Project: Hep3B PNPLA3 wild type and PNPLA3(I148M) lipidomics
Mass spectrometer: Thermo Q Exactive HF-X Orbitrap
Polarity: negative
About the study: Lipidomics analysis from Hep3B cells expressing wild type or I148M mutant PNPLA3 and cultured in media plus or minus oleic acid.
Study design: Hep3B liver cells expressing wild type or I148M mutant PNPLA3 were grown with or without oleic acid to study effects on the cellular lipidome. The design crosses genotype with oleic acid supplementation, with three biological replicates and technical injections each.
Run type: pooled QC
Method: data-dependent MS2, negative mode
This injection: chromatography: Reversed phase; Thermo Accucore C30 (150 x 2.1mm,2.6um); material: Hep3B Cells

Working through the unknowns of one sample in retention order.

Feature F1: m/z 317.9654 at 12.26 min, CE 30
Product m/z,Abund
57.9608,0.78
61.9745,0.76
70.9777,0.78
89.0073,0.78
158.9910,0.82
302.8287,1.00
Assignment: Likely inorganic or metal-containing ion.

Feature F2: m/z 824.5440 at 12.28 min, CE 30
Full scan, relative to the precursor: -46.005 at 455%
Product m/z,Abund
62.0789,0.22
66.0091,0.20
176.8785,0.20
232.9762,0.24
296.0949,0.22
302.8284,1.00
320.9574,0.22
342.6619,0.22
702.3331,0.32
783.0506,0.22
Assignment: Best ion formula, uncertain: C45H79NO10P-. Some main peaks are unassigned, so the spectrum may be mixed.

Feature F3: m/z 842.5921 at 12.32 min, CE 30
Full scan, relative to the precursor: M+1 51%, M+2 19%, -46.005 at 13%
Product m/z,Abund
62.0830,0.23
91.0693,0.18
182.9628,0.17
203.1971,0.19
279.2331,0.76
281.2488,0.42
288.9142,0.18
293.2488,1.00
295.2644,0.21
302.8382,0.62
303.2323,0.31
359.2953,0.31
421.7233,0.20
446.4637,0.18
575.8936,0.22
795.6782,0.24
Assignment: Best ion formula, uncertain: C46H85NO10P-. Likely class: Glycerophospholipids.
Annotated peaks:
359.2953 C24H39O2-
303.2323 C20H31O2-
295.2644 C19H35O2-
293.2488 C19H33O2-
281.2488 C18H33O2-
279.2331 C18H31O2-

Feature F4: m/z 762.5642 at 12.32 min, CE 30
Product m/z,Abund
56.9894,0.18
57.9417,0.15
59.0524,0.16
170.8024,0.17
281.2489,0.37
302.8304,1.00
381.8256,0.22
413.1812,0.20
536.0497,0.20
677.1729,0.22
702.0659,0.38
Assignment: Best ion formula, uncertain: C41H81NO9P-. Some main peaks are unassigned, so the spectrum may be mixed.

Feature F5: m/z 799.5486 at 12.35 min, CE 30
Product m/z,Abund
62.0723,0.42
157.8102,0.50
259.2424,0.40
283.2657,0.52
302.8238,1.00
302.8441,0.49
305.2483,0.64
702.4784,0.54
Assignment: Best ion formula, uncertain: C44H80O10P-. The spectrum may be mixed.

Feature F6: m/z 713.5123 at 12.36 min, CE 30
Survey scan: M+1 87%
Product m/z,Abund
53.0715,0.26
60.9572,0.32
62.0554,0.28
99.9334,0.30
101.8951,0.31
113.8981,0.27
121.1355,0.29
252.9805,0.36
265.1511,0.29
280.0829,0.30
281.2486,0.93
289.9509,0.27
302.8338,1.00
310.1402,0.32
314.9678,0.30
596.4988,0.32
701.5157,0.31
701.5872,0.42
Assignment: Best ion formula, uncertain: C40H74O8P-. Some main peaks are unassigned, so the spectrum may be mixed.

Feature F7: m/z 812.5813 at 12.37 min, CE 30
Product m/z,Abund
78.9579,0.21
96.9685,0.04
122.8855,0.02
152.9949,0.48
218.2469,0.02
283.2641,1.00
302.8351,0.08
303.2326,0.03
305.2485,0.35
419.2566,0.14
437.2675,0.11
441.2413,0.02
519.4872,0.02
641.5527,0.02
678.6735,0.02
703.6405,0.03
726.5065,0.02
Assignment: Best ion formula, uncertain: C45H83NO9P-. The spectrum may be mixed.
Annotated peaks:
437.2675 C21H42O7P-
419.2566 C21H40O6P-
305.2485 C20H33O2-
283.2641 C18H35O2-
152.9949 C3H6O5P-

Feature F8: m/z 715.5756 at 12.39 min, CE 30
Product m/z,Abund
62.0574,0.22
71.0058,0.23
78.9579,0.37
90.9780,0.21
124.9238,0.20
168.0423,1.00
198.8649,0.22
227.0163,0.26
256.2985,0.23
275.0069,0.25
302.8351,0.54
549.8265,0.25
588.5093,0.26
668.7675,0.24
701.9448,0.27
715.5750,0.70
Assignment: A weak lead: SM 35:1;O2, C40H81N2O6P, [M-H]-.

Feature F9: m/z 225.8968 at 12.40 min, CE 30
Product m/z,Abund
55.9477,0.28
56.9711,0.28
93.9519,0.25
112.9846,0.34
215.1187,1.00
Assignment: Likely inorganic or metal-containing ion.

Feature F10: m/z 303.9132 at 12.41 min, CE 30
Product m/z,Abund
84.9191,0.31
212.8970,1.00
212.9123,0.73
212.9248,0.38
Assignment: Likely inorganic or metal-containing ion.

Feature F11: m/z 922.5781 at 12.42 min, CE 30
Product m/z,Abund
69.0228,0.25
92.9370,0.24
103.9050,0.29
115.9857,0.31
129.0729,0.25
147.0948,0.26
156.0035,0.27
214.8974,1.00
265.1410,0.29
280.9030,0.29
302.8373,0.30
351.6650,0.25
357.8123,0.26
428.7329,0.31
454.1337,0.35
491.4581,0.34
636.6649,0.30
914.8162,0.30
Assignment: Best ion formula, uncertain: C48H86NNaO12P-. This ion alone may not settle the call. Some main peaks are unassigned, so the spectrum may be mixed.

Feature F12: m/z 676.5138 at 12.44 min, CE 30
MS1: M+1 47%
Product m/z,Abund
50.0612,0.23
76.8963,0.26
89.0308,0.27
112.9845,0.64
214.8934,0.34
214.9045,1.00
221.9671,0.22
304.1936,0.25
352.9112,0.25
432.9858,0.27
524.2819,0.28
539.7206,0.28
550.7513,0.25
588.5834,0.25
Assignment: Likely inorganic or metal-containing ion.

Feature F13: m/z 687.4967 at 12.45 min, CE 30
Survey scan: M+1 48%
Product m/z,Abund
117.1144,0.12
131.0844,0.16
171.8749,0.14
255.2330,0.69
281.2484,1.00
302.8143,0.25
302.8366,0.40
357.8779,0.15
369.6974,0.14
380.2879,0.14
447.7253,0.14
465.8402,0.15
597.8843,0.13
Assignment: Ion C38H72O8P-, likely [M-H]- of C38H73O8P; structure open.

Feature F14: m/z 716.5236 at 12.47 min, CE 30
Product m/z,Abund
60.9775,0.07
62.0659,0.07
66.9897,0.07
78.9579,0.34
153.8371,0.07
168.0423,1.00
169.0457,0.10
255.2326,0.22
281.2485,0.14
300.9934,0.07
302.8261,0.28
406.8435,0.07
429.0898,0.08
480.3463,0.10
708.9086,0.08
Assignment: A weak lead: PE 34:1, C39H76NO8P, [M-H]-. The spectrum may be mixed.
Annotated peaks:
480.3463 C24H51NO6P-
281.2485 C18H33O2-
255.2326 C16H31O2-
168.0423 C4H11NO4P-

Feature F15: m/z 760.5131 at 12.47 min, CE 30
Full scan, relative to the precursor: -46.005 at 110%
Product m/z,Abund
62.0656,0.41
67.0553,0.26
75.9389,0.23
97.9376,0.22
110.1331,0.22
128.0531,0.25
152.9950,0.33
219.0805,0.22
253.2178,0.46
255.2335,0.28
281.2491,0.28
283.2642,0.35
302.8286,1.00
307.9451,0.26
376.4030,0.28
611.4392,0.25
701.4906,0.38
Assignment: Best ion formula, uncertain: C40H75NO10P-. Some main peaks are unassigned, so the spectrum may be mixed.

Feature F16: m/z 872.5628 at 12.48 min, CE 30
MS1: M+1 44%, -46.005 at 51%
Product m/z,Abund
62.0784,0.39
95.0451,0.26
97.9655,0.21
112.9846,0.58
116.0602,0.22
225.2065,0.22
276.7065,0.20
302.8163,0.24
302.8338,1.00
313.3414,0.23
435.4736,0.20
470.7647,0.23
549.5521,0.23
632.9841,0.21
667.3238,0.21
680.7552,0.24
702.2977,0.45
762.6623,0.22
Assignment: Composition C44H84NNaO12P-; not identified further. This ion alone may not settle the call. Some main peaks are unassigned, so the spectrum may be mixed.

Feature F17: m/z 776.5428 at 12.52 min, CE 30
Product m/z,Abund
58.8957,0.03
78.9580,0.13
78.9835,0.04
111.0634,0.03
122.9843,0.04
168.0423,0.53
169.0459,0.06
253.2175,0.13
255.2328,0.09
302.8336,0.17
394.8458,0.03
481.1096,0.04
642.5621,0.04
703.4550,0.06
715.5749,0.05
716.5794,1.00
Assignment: Best ion formula, uncertain: C41H79NO10P-. Some main peaks are unassigned, so the spectrum may be mixed.

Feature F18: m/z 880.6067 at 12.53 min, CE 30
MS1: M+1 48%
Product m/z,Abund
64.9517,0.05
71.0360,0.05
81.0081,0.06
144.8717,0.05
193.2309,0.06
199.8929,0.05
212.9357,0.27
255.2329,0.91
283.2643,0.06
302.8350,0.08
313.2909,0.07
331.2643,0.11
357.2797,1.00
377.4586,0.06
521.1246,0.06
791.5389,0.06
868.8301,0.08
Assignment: Probably PC 40:5, C48H86NO8P, as [M+HCOO]-.
Annotated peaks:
791.5389 C49H76O6P- (H11NO4 lost)
357.2797 C24H37O2-
331.2643 C22H35O2-
283.2643 C18H35O2-
255.2329 C16H31O2-

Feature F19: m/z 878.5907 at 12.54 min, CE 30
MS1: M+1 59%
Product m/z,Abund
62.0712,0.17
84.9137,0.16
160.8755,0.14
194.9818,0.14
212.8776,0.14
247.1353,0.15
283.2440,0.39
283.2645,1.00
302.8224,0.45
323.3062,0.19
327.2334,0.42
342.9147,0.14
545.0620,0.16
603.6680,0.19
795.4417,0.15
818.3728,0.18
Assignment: Best ion formula, uncertain: C49H85NO10P-. Some main peaks are unassigned, so the spectrum may be mixed.

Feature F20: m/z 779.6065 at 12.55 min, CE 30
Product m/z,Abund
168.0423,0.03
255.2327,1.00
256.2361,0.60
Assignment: A weak lead: SM 40:4;O2, C45H85N2O6P, [M-H]-. The spectrum may be mixed.
Annotated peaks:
255.2327 C16H31O2-

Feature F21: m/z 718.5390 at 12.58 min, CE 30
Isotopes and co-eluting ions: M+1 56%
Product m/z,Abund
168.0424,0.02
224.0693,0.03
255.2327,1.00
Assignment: Probably PE 34:0, C39H78NO8P, as [M-H]-.
Annotated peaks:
255.2327 C16H31O2-

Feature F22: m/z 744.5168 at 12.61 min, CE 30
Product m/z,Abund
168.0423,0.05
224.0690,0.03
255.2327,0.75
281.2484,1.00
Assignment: Best ion formula, uncertain: C40H75NO9P-.
Annotated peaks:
281.2484 C18H33O2-
255.2327 C16H31O2-
168.0423 C4H11NO4P-
Chance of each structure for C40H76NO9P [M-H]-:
CCCCCCCCC=CCCCCCCCC(=O)OC(COC(=O)CCCCCCCCCCCCCCC)COP(=O)(O)OCC(N)C=O, p=0.19
CCCCCCCCCCCC=CCCCCC(=O)OCC(COP(=O)(O)OCCNC(=O)CCCCCCCCCCCCC)OC(=O)CC, p=0.04
not listed, p=0.77

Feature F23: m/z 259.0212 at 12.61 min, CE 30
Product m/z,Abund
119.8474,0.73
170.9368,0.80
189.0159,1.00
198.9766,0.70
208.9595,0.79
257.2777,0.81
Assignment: Likely inorganic or metal-containing ion.

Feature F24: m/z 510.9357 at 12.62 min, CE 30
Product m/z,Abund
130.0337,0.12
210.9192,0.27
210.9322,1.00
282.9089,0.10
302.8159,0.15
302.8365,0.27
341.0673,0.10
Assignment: Likely inorganic or metal-containing ion.

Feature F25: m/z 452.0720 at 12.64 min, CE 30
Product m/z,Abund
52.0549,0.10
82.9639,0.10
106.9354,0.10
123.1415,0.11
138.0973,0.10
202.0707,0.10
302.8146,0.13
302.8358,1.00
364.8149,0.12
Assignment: Likely inorganic or metal-containing ion.
